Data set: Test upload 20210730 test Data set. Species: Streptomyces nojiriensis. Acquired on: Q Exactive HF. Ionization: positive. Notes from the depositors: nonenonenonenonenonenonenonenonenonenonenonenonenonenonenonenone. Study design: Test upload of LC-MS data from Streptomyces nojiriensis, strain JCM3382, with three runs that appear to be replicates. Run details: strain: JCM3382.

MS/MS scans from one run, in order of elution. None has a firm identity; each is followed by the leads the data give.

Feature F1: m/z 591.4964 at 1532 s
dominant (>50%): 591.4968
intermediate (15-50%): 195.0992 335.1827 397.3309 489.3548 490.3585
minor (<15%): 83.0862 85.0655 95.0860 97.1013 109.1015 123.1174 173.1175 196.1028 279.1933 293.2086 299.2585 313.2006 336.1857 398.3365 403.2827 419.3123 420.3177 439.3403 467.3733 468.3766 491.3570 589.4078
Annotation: Ion formula probably C35H68NaO5+. The call may need more than this one scan.

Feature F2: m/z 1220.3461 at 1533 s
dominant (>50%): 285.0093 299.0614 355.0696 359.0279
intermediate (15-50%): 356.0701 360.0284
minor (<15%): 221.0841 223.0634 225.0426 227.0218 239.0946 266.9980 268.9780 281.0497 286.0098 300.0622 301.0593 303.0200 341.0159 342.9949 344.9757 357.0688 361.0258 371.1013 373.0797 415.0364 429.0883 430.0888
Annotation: Likely siloxane background ion. Estimated probability 0.95.

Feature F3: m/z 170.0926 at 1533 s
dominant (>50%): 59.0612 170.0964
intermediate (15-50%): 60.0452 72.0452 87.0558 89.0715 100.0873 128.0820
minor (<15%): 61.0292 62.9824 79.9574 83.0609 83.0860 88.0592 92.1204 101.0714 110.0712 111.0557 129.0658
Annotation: Losses from the precursor: C2H2O to 128.0820. Low-mass fragments fit 128.0820 C5H10N3O+, 111.0557 C5H7N2O+, 110.0712 C5H8N3+, 101.0714 C4H9N2O+, 100.0873 C4H10N3+, 89.0715 C3H9N2O+, 87.0558 C3H7N2O+, 83.0609 C4H7N2+.

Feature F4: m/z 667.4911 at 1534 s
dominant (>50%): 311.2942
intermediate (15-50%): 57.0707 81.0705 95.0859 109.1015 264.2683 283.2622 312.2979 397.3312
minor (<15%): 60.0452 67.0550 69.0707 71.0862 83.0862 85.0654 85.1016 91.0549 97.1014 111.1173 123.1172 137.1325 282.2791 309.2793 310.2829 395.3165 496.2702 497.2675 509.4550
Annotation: Low-mass fragments fit 137.1325 C10H17+, 123.1172 C9H15+, 111.1173 C8H15+, 109.1015 C8H13+, 97.1014 C7H13+, 95.0859 C7H11+, 91.0549 C7H7+, 85.1016 C6H13+, 85.0654 C5H9O+.

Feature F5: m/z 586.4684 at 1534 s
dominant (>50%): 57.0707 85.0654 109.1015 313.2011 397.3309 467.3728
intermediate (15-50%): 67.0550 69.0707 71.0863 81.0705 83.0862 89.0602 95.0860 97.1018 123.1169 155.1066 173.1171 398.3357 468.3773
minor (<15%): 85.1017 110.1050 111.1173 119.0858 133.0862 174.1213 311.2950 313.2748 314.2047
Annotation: Ion formula probably C33H64NO7+.
Peaks:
  57.0707 C4H9+
  67.0550 C5H7+
  69.0707 C5H9+
  71.0863 C5H11+
  81.0705 C6H9+
  83.0862 C6H11+
  85.0654 C5H9O+
  85.1017 C6H13+
  95.0860 C7H11+
  97.1018 C7H13+
  109.1015 C8H13+
  111.1173 C8H15+
  119.0858 C9H11+
  123.1169 C9H15+
  155.1066 C9H15O2+
  173.1171 C9H17O3+
  311.2950 C20H39O2+
  313.2011 C17H29O5+
  313.2748 C19H37O3+
  467.3728 C28H51O5+

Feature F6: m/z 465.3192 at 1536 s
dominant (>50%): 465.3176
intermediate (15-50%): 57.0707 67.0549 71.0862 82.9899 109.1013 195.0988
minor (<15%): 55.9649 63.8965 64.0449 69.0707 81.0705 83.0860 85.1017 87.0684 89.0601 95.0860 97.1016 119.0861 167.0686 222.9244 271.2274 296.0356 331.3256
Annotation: Ion formula probably C25H46NaO6+. Estimated probability 0.51.
Peaks:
  57.0707 C4H9+
  67.0549 C5H7+
  69.0707 C5H9+
  71.0862 C5H11+
  81.0705 C6H9+
  83.0860 C6H11+
  85.1017 C6H13+
  95.0860 C7H11+
  97.1016 C7H13+
  109.1013 C8H13+
  119.0861 C9H11+
  167.0686 C7H12NaO3+
  195.0988 C9H16NaO3+
  271.2274 C16H31O3+
  465.3176 precursor

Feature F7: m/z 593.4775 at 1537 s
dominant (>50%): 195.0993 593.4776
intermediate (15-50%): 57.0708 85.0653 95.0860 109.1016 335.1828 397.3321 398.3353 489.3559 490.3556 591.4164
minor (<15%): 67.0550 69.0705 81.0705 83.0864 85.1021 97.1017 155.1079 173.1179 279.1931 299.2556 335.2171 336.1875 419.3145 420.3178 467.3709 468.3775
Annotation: Low-mass fragments fit 173.1179 C9H17O3+, 109.1016 C8H13+, 97.1017 C7H13+, 95.0860 C7H11+, 85.0653 C5H9O+, 69.0705 C5H9+.

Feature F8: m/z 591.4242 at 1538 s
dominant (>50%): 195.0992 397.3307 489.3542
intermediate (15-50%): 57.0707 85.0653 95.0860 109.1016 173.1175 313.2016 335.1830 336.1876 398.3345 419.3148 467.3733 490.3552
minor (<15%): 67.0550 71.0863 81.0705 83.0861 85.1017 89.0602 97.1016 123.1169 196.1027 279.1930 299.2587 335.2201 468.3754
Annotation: Low-mass fragments fit 173.1175 C9H17O3+, 123.1169 C9H15+, 109.1016 C8H13+, 97.1016 C7H13+, 95.0860 C7H11+, 89.0602 C4H9O2+, 85.1017 C6H13+, 85.0653 C5H9O+, 83.0861 C6H11+, 81.0705 C6H9+.

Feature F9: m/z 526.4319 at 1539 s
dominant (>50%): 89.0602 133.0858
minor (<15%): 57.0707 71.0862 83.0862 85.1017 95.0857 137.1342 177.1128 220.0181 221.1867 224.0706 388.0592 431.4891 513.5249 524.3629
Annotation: Tentatively CCCCCCCCCCCCCOCCOCCOCCOCCOCCOCCOCCO or a related isomer (C27H56O8, [M+NH4]+). Estimated probability 0.52.
Possible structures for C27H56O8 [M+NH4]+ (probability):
  CCCCCCCCCCCCCOCCOCCOCCOCCOCCOCCOCCO (0.45)
  CC(C)CCCCCCCCCCOCCOCCOCCOCCOCCOCCOCCO (0.04)
  something else (0.51)
Peaks:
  57.0707 C4H9+
  71.0862 C5H11+
  83.0862 C6H11+
  85.1017 C6H13+
  95.0857 C7H11+

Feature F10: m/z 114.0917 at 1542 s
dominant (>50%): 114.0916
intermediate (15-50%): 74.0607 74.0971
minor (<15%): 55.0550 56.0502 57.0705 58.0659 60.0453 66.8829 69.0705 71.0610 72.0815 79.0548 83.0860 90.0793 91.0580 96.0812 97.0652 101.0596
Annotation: Ion formula probably C6H12NO+. Estimated probability 0.84.
Peaks:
  55.0550 C4H7+ (C2H5NO lost)
  56.0502 C3H6N+ (C3H6O lost)
  57.0705 C4H9+ (C2H3NO lost)
  58.0659 C3H8N+ (C3H4O lost)
  60.0453 C2H6NO+ (C4H6 lost)
  69.0705 C5H9+ (CH3NO lost)
  72.0815 C4H10N+ (C2H2O lost)
  74.0607 C3H8NO+ (C3H4 lost)
  79.0548 C6H7+ (H2O + NH3 lost)
  96.0812 C6H10N+ (H2O lost)
  97.0652 C6H9O+ (NH3 lost)
  114.0916 precursor

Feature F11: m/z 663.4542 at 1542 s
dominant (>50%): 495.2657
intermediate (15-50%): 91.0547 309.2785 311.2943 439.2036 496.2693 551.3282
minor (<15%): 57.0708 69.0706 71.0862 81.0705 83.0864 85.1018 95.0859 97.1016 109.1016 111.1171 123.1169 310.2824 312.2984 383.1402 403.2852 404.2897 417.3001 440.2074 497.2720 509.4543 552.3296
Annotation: [M+H]+ of C42H63O4P; probably Tris(2,4-di-tert-butylphenyl)phosphate, CC(C)(C)c1ccc(OP(=O)(Oc2ccc(C(C)(C)C)cc2C(C)(C)C)Oc2ccc(C(C)(C)C)cc2C(C)(C)C)c(C(C)(C)C)c1 or a near isomer. Estimated probability 0.73.
Possible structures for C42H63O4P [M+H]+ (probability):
  Tris(2,4-di-tert-butylphenyl)phosphate, CC(C)(C)c1ccc(OP(=O)(Oc2ccc(C(C)(C)C)cc2C(C)(C)C)Oc2ccc(C(C)(C)C)cc2C(C)(C)C)c(C(C)(C)C)c1 (0.43)
  tris(3,5-ditert-butylphenyl) phosphate, CC(C)(C)c1cc(OP(=O)(Oc2cc(C(C)(C)C)cc(C(C)(C)C)c2)Oc2cc(C(C)(C)C)cc(C(C)(C)C)c2)cc(C(C)(C)C)c1 (0.13)
  tris(3,4-ditert-butylphenyl) phosphate, CC(C)(C)c1ccc(OP(=O)(Oc2ccc(C(C)(C)C)c(C(C)(C)C)c2)Oc2ccc(C(C)(C)C)c(C(C)(C)C)c2)cc1C(C)(C)C (0.06)
  tris(2,5-ditert-butylphenyl) phosphate, CC(C)(C)c1ccc(C(C)(C)C)c(OP(=O)(Oc2cc(C(C)(C)C)ccc2C(C)(C)C)Oc2cc(C(C)(C)C)ccc2C(C)(C)C)c1 (0.05)
  something else (0.33)
Peaks:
  57.0708 C4H9+
  69.0706 C5H9+
  71.0862 C5H11+
  81.0705 C6H9+
  83.0864 C6H11+
  85.1018 C6H13+
  91.0547 C7H7+
  95.0859 C7H11+
  97.1016 C7H13+
  109.1016 C8H13+
  111.1171 C8H15+
  123.1169 C9H15+
  439.2036 C26H32O4P+
  495.2657 C30H40O4P+
  551.3282 C34H48O4P+

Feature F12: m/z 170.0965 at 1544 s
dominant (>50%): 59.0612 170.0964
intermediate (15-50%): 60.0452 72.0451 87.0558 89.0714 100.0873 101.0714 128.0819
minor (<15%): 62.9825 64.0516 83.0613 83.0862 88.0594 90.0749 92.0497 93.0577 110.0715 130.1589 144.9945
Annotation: Ion formula probably C12H12N+. The call may need more than this one scan. Much of the strong signal is not assigned to this ion.

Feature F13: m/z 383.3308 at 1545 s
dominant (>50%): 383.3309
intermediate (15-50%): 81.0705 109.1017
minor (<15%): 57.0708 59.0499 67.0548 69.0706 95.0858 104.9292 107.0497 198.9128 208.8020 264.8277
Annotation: Ion formula probably C27H43O+. Estimated probability 0.81.
Possible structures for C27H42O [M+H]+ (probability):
  CC(C)CCCC(C)C1CCC2C3C(C=O)=C4C=CCCC4(C)C3CCC12C (0.14)
  CC(C)CCCC(C)C1CCC2C3C=CC4CC(=O)C=CC4(C)C3CCC12C (0.03)
  something else (0.83)
Peaks:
  57.0708 C4H9+
  59.0499 C3H7O+
  67.0548 C5H7+
  69.0706 C5H9+
  81.0705 C6H9+
  95.0858 C7H11+
  107.0497 C7H7O+
  109.1017 C8H13+
  383.3309 precursor

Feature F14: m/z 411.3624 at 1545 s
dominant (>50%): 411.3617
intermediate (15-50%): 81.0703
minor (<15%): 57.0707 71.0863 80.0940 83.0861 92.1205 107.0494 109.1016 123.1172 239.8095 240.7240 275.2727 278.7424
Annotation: C29H47O+; most likely C29H46O as [M+H]+. No structure assigned. Estimated probability 0.72.
Possible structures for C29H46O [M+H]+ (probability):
  Stigmasta-3,5-dien-7-one, CCC(CCC(C)C1CCC2C3C(=O)C=C4C=CCCC4(C)C3CCC12C)C(C)C (0.12)
  CCC(C=CC(C)C1CCC2C3CC(=O)C4=CCCCC4(C)C3CCC12C)C(C)C (0.09)
  CC1=CC2CCC3(C)C4CCC5(C)C(C(C)CCCC(C)C)CCC5C4CC23C1=O (0.08)
  CCCCOc1ccc(C2CCC3CC(C4CCC(CCC)CC4)CCC3C2)cc1 (0.06)
  stigmast-1,4-dien-3-one, CCC(CCC(C)C1CCC2C3CCC4=CC(=O)C=CC4(C)C3CCC12C)C(C)C (0.05)
  something else (0.60)
Peaks:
  57.0707 C4H9+
  71.0863 C5H11+
  81.0703 C6H9+
  83.0861 C6H11+
  107.0494 C7H7O+
  109.1016 C8H13+
  123.1172 C9H15+
  411.3617 precursor

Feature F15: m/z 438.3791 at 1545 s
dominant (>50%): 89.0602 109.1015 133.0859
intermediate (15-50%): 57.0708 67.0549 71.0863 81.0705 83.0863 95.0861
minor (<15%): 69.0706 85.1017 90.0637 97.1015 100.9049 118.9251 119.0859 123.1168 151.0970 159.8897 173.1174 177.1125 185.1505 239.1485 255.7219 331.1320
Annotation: Ion formula probably C23H52NO6+. The call may need more than this one scan. Estimated probability 0.75.
Possible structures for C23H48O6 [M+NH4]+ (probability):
  2-[2-[2-[2-(2-tridecoxyethoxy)ethoxy]ethoxy]ethoxy]ethanol, CCCCCCCCCCCCCOCCOCCOCCOCCOCCO (0.22)
  something else (0.78)
Peaks:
  57.0708 C4H9+
  67.0549 C5H7+
  69.0706 C5H9+
  71.0863 C5H11+
  81.0705 C6H9+
  83.0863 C6H11+
  85.1017 C6H13+
  95.0861 C7H11+
  97.1015 C7H13+
  109.1015 C8H13+
  119.0859 C9H11+
  123.1168 C9H15+
  151.0970 C6H15O4+
  173.1174 C9H17O3+
  239.1485 C10H23O6+

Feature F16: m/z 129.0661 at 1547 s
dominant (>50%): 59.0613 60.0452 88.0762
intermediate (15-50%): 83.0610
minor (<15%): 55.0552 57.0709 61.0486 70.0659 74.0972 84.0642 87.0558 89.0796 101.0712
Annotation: The ion is C5H9N2O2+. Estimated probability 0.99.
Peaks:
  59.0613 C2H7N2+ (C3H2O2 lost)
  60.0452 C2H6NO+ (C3H3NO lost)
  83.0610 C4H7N2+ (CH2O2 lost)
  87.0558 C3H7N2O+ (C2H2O lost)

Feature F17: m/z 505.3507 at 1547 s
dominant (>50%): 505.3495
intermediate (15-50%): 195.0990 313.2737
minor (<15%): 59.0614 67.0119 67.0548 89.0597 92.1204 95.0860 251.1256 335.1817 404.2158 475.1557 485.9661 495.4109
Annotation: C28H50NaO6+; most likely C28H50O6 as [M+Na]+. No structure assigned. A better scan would help confirm this. Estimated probability 0.75.
Peaks:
  67.0548 C5H7+
  95.0860 C7H11+
  195.0990 C9H16NaO3+
  251.1256 C12H20NaO4+
  313.2737 C19H37O3+
  505.3495 precursor

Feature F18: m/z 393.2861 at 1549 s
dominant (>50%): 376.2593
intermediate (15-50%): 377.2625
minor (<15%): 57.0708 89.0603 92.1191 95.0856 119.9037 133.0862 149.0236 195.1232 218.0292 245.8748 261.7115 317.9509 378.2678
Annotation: Ion formula probably C21H37N4O3+. Estimated probability 0.64.
Possible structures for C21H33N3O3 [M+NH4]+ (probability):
  CC(C)(C)C(=O)Nc1cc(NC(=O)C(C)(C)C)cc(NC(=O)C(C)(C)C)c1 (0.25)
  something else (0.75)
Peaks:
  149.0236 C8H5O3+
  376.2593 C21H34N3O3+ (NH3 lost)

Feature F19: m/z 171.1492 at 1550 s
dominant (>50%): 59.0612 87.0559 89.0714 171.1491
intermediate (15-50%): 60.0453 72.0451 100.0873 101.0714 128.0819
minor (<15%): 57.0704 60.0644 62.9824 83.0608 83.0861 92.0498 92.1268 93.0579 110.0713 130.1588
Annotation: C9H19N2O+; most likely C9H18N2O as [M+H]+. No structure assigned. Estimated probability 0.87.
Peaks:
  57.0704 C4H9+
  59.0612 C2H7N2+
  60.0453 C2H6NO+
  72.0451 C3H6NO+ (C6H13N lost)
  83.0608 C4H7N2+ (C5H12O lost)
  83.0861 C6H11+ (C3H8N2O lost)
  87.0559 C3H7N2O+ (C6H12 lost)
  89.0714 C3H9N2O+ (C6H10 lost)
  92.0498 C6H6N+ (C3H13NO lost)
  101.0714 C4H9N2O+ (C5H10 lost)
  171.1491 precursor
